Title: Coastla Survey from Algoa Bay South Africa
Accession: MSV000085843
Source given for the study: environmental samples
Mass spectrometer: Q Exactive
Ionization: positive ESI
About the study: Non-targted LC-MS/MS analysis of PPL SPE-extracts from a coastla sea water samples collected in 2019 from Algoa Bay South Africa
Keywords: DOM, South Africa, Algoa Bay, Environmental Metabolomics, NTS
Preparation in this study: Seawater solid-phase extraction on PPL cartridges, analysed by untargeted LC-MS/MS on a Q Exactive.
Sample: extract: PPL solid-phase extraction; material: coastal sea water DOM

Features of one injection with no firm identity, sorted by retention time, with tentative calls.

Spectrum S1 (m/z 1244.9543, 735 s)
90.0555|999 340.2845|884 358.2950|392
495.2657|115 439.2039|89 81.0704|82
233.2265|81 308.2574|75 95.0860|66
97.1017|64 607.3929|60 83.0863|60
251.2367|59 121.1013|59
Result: No confident formula. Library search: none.

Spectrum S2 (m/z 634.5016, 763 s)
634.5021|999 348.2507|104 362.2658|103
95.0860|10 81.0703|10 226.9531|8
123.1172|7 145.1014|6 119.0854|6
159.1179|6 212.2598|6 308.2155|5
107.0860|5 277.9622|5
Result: Best ion formula, uncertain: C36H69NNaO6+. This ion alone may not settle the call. Confidence 0.81.
Peaks:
634.5021 C36H69NNaO6+ precursor
362.2658 C20H37NNaO3+
348.2507 C19H35NNaO3+
123.1172 C9H15+
119.0854 C9H11+
107.0860 C8H11+
95.0860 C7H11+
81.0703 C6H9+

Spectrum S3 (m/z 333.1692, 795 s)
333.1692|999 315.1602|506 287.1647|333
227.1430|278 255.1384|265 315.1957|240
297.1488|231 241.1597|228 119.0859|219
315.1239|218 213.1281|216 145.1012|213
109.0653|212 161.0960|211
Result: Ion formula C19H25O5+; adduct and structure open. Confidence 1.00.
Peaks:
333.1692 C19H25O5+ precursor
297.1488 C19H21O3+ loss of 2 H2O
287.1647 C18H23O3+ loss of CH2O2
255.1384 C17H19O2+ loss of C2H6O3
227.1430 C16H19O+ loss of C3H6O4
213.1281 C15H17O+ loss of C4H8O4
119.0859 C9H11+
109.0653 C7H9O+

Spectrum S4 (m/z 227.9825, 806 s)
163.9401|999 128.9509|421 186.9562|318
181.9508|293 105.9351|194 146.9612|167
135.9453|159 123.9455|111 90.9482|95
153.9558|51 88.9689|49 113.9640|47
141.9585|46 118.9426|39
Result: Reads as inorganic or metal-containing ion. Confidence 0.80.

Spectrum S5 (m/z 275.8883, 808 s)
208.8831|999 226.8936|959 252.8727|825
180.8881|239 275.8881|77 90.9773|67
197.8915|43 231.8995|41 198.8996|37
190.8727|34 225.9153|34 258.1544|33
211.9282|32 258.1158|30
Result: Reads as inorganic or metal-containing ion. Confidence 0.80.

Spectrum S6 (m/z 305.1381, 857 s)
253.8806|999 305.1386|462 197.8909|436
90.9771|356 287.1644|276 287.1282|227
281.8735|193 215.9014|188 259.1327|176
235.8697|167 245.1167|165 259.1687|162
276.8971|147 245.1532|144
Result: Best ion formula, uncertain: C17H21O5+. Much of the strong signal is not assigned to this ion.

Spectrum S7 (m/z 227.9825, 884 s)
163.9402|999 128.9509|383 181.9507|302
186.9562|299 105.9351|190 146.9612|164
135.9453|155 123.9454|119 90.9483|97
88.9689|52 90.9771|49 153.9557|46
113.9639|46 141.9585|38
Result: Reads as inorganic or metal-containing ion. Confidence 0.80.

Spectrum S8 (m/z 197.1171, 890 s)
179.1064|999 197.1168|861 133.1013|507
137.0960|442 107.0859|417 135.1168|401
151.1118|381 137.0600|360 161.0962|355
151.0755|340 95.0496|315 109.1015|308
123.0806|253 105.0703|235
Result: [M+H]+ of C11H16O3; probably Loliolide, CC1(C)CC(O)CC2(C)OC(=O)C=C12 or a near isomer. Class: Benzofurans. Confidence 0.77.
Structure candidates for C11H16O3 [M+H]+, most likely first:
0.41 Loliolide, CC1(C)CC(O)CC2(C)OC(=O)C=C12
0.59 something else
Peaks:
197.1168 C11H17O3+ precursor
179.1064 C11H15O2+ loss of H2O
151.1118 C10H15O+ loss of CH2O2
151.0755 C9H11O2+ loss of C2H6O
137.0960 C9H13O+ loss of C2H4O2
137.0600 C8H9O2+ loss of C3H8O
135.1168 C10H15+ loss of CH2O3
109.1015 C8H13+ loss of C3H4O3
107.0859 C8H11+ loss of C3H6O3
105.0703 C8H9+ loss of C3H8O3
95.0496 C6H7O+ loss of C5H10O2
